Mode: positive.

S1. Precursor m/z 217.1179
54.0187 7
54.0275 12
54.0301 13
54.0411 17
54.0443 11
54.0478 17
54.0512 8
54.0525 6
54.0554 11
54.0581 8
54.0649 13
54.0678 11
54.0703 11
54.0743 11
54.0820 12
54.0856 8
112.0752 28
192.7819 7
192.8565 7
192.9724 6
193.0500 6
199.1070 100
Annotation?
Ion C9H17N2O4+, likely [M+H]+ of C9H16N2O4; structure open. Retention time: 1.8 min.

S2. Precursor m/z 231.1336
54.0275 6
54.0365 9
54.0390 16
54.0414 11
54.0499 15
54.0524 9
54.0584 20
54.0610 12
54.0634 9
54.0647 10
54.0678 10
54.0754 12
54.0779 11
54.0799 13
54.0837 7
54.0857 8
126.0908 51 C7H12NO+
129.0830 6
143.0285 9
185.1274 6 C9H17N2O2+ (CH2O2 lost)
192.8206 6
213.1228 100 C10H17N2O3+ (H2O lost)
Which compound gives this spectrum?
Ion C10H19N2O4+, likely [M+H]+ of C10H18N2O4; structure open. (p = 0.83). Retention time: 2.2 min.
Possible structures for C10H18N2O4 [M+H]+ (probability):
  46% N,N'-Diacetyl-lysine, CC(=O)NCCCCC(NC(C)=O)C(=O)O
  54% none of these

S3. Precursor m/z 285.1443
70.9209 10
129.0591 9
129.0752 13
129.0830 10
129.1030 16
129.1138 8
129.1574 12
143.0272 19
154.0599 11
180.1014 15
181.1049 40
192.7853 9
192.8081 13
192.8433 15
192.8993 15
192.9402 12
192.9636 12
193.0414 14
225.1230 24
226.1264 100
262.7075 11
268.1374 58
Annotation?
Ion formula C13H21N2O5+; adduct and structure open. This scan alone may not settle the call. Much of the strong signal is not assigned to this ion. Retention time: 2.1 min.

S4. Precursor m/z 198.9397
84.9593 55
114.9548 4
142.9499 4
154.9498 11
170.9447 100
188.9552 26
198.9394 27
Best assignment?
Reads as inorganic or metal-containing ion. (p = 0.80). Retention time: 0.8 min.

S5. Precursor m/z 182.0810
54.0292 6
54.0315 8
54.0345 6 C3H4N+
54.0407 15
54.0427 19
54.0456 9
54.0485 8
54.0532 17
54.0560 11
54.0605 15
54.0659 6
54.0692 11
54.0718 13
54.0765 8
54.0836 14
70.9211 7
129.0860 6
129.0958 6
129.1705 6
136.0753 30 C8H10NO+ (CH2O2 lost)
143.0328 5
165.0540 100 C9H9O3+ (NH3 lost)
Annotation?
Ion C9H12NO3+, likely [M+H]+ of C9H11NO3; structure open. (p = 0.81). Retention time: 1.1 min.
Possible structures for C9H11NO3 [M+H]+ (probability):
  24% Tyrosine, NC(Cc1ccc(O)cc1)C(=O)O
  76% none of these

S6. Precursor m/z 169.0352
54.0415 3
54.0529 4
54.0595 2
54.0613 2
126.0293 16 C4H4N3O2+ (HNCO lost)
141.0403 100 C4H5N4O2+ (CO lost)
152.0086 55
Best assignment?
Likely Uric acid, O=c1[nH]c(=O)c2[nH]c(O)nc2[nH]1 (C5H4N4O3, [M+H]+). Likely class: Imidazopyrimidines. (p = 0.87). Retention time: 1.3 min.
Possible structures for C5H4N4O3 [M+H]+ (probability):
  87% Uric acid, O=c1[nH]c(=O)c2[nH]c(O)nc2[nH]1
  4% 2,4-dihydro-1H-pyrazolo[4,3-d]pyrimidine-3,5,7-trione, O=c1[nH]c(=O)c2[nH][nH]c(=O)c2[nH]1
  9% none of these

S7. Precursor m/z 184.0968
54.0180 4
54.0264 6
54.0296 9
54.0326 10
54.0350 5
54.0396 9
54.0440 12
54.0495 11
54.0534 9
54.0554 9
54.0579 5
54.0597 5
54.0639 8
54.0675 10
54.0704 5
54.0753 5
54.0800 6
129.0616 5
130.0491 4
143.0375 4
156.0804 11
156.1013 100 C8H14NO2+ (CO lost)
Annotation?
Ion C9H14NO3+, likely [M+H]+ of C9H13NO3; structure open. (p = 0.77). Retention time: 1.9 min.

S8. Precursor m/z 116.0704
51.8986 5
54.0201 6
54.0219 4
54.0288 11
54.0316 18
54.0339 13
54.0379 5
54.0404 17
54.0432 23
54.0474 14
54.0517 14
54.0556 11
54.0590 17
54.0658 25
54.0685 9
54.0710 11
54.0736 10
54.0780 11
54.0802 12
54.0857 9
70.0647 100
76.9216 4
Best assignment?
Ion C5H10NO2+, likely [M+H]+ of C5H9NO2; structure open. Much of the strong signal is not assigned to this ion. Retention time: 2.5 min.

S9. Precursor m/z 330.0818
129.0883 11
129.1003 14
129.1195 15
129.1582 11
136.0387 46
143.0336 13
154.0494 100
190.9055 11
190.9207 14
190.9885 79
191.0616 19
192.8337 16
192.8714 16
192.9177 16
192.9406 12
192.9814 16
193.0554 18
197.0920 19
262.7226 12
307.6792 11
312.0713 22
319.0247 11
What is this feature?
Ion formula C13H16NO9+; adduct and structure open. Much of the strong signal is not assigned to this ion. Retention time: 2.3 min.

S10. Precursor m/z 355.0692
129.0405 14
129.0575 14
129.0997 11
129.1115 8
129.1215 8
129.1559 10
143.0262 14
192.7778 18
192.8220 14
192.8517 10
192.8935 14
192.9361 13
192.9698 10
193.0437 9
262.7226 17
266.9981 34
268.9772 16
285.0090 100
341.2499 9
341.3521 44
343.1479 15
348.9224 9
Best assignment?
Reads as siloxane background ion. This scan alone may not settle the call. (p = 0.93). Retention time: 0.3 min.

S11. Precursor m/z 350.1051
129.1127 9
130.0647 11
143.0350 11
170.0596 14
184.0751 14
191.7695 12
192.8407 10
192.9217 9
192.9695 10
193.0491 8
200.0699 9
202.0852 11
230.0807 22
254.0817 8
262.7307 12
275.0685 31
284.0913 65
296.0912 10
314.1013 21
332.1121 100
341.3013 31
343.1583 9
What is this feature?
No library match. No confident formula. Retention time: 1.9 min.

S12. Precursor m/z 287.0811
70.9211 4
110.1106 2
129.0704 3
129.0853 4
129.0940 4
129.1096 5
129.1388 3
129.1516 3
129.1697 4
143.0248 6
169.1109 2
177.0670 100 C7H14O3P+
192.7813 3
192.8081 3
192.8292 5
192.8629 5
192.8828 3
192.9044 6
192.9296 3
192.9630 6
193.0419 6
193.1190 3
What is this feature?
Ion formula probably C9H21O6P2+. This scan alone may not settle the call. (p = 0.72). Retention time: 2.1 min.
Possible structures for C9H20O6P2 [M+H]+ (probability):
  24% CCC1(COP(C)(=O)OC)COP(C)(=O)OC1
  76% none of these

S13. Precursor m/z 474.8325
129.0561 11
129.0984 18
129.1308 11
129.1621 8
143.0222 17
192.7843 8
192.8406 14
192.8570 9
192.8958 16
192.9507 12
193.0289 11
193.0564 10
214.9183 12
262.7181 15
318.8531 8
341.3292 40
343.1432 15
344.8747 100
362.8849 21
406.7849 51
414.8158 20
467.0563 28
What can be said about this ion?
Reads as inorganic or metal-containing ion. This scan alone may not settle the call. (p = 0.74). Retention time: 0.9 min.

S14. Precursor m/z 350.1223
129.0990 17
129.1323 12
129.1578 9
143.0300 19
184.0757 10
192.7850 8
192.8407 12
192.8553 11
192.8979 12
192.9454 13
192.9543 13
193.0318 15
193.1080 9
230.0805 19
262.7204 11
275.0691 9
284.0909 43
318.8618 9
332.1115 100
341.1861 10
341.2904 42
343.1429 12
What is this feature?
Ion formula probably C17H20NO7+. This scan alone may not settle the call. Retention time: 2.0 min.

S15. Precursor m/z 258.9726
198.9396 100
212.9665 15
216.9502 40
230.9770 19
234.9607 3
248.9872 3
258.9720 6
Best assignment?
Reads as inorganic or metal-containing ion. (p = 0.80). Retention time: 0.8 min.

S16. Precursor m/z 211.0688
54.0203 4
54.0268 4
54.0292 7
54.0316 9 CH5NNa+
54.0358 7
54.0429 12
54.0475 11
54.0522 8
54.0543 4
54.0584 6
54.0612 9
54.0680 6
54.0714 5
54.0744 10
54.0778 4
129.1283 4
143.0365 5
152.0311 6 C5H7NNaO3+ (C2H5NO lost)
169.0573 4 C5H10N2NaO3+ (C2H2O lost)
176.0265 6
191.7710 4
194.0419 100 C7H9NNaO4+ (NH3 lost)
Which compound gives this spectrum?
Ion formula probably C7H12N2NaO4+. This spectrum alone may not be enough to confirm it. (p = 0.63). Retention time: 1.1 min.
Possible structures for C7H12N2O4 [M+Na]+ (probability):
  51% Aceglutamide, CC(=O)NC(CCC(N)=O)C(=O)O
  49% none of these

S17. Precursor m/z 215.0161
54.0336 5
54.0360 6
54.0400 5
54.0449 12
54.0471 12
54.0500 7
54.0520 10
54.0557 10
54.0586 14
54.0613 5
54.0660 10
54.0717 10
54.0750 11
54.0789 8
54.0834 8
129.0964 6
143.0377 5
154.9943 5 C4H4NaO5+ (C2H4O2 lost)
169.0104 52 C5H6NaO5+ (CH2O2 lost)
191.7734 7
192.9977 8
197.0051 100 C6H6NaO6+ (H2O lost)
Best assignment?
Tentatively Citric acid, O=C(O)CC(O)(CC(=O)O)C(=O)O (C6H8O7, [M+Na]+). Likely class: Carboxylic acids and derivatives. (p = 0.56). Retention time: 1.1 min.
Possible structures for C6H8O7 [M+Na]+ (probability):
  56% Citric acid, O=C(O)CC(O)(CC(=O)O)C(=O)O
  44% none of these

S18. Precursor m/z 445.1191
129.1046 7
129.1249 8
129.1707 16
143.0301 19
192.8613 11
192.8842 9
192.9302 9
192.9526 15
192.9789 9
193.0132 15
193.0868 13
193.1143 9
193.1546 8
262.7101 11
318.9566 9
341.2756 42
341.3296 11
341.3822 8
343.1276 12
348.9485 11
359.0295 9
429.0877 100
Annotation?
Reads as siloxane background ion. This scan alone may not settle the call. (p = 0.93). Retention time: 2.3 min.

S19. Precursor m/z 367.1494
129.0944 11
129.1428 12
143.0303 16
144.0795 11 C10H10N+
188.0699 9 C11H10NO2+
192.7797 9
192.7958 14
192.8322 17
192.8817 13
192.9059 11
192.9484 13
192.9882 10
205.0971 10 C11H13N2O2+ from *c1[nH]c2ccccc2c1CC(N)C(=O)O
229.0963 78 C13H13N2O2+
230.0801 16 C13H12NO3+
247.1068 100 C13H15N2O3+
262.7224 14
271.1066 26 C15H15N2O3+ (C2H8O4 lost)
331.1277 18 C17H19N2O5+ (2 H2O lost)
341.3032 40
343.1454 12
349.1390 25 C17H21N2O6+ (H2O lost)
Which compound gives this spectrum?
Likely Tryptophan 2-C-mannoside, NC(Cc1c(C2OC(CO)C(O)C(O)C2O)[nH]c2ccccc12)C(=O)O (C17H22N2O7, [M+H]+). (p = 0.80). Retention time: 2.0 min.
Possible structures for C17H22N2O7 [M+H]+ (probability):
  80% Tryptophan 2-C-mannoside, NC(Cc1c(C2OC(CO)C(O)C(O)C2O)[nH]c2ccccc12)C(=O)O
  20% none of these

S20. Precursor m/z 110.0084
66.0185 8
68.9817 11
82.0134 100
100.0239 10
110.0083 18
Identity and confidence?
Reads as magnesium adduct ion (MgC3H4NO2+). (p = 0.71). Retention time: 0.8 min.

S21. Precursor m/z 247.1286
72.0803 13 C4H10N+
118.0857 100 C5H12NO2+
129.0523 4
129.0647 7 C5H9N2O2+
129.1158 4
129.1687 5
130.0498 3
136.0750 4
143.0359 6
144.0797 5
184.0954 7
191.7713 5
192.7777 5
192.8162 4
192.8566 5
192.9445 3
192.9713 6
193.0493 4
202.0847 3
229.0963 15
229.1187 10 C10H17N2O4+ (H2O lost)
230.1016 34 C10H16NO5+ (NH3 lost)
What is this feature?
Ion C10H19N2O5+, likely [M+H]+ of C10H18N2O5; structure open. This scan alone may not settle the call. (p = 0.81). Retention time: 2.0 min.
Possible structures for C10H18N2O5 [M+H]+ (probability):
  31% gamma-glutamylvaline, CC(C)C(NC(=O)CCC(N)C(=O)O)C(=O)O
  14% 2-amino-5-[[(1S)-1-carboxybutyl]amino]-5-oxopentanoic acid, CCCC(NC(=O)CCC(N)C(=O)O)C(=O)O
  55% none of these

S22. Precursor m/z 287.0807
70.9210 7
92.0959 5
129.1094 10
129.1329 6
129.1486 10
129.1694 5
143.0320 11
164.1754 5
177.0669 100 C7H14O3P+
192.8295 5
192.8490 10
192.8716 8
192.9177 7
192.9369 10
192.9488 6
192.9733 10
193.0096 8
193.0548 9
193.1319 7
193.1810 4
262.7251 9
271.3393 4
Identity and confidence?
Ion formula probably C9H21O6P2+. This scan alone may not settle the call. (p = 0.73). Retention time: 1.3 min.
Possible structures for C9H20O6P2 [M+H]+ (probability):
  29% CCC1(COP(C)(=O)OC)COP(C)(=O)OC1
  71% none of these

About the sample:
Sample origin: Homo sapiens
Instrument: LTQ Orbitrap
Sample: treatment: bilberry (Vaccinium myrtillus) supplement; material: urine; method: positive ionization, DDA, LTQ Orbitrap; time: 48 h
Dataset: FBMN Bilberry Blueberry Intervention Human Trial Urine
